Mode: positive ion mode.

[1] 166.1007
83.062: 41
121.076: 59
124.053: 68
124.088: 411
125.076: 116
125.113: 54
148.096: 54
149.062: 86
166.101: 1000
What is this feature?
Neutral losses: C3H6 to 124.053. tR 855 s.

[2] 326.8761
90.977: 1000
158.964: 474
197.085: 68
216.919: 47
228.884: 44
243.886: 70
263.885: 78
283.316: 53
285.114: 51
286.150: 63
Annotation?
Reads as inorganic or metal-containing ion. tR 855 s.

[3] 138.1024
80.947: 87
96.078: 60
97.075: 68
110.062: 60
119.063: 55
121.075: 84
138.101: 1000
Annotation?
Best ion formula, uncertain: C7H12N3+. tR 855 s.

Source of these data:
Organism or sample type: Citrus sinensis
MS platform: maXis 4G
Preparation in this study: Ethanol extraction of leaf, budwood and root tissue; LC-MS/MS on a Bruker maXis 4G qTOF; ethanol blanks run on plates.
Sample metadata: setting: orchard grove; genotype: rootstock Sour Orange; strain: Parson Brown scion; health: Sick; extract: ethanol; material: Leaf; disease rating: 3.5
Project: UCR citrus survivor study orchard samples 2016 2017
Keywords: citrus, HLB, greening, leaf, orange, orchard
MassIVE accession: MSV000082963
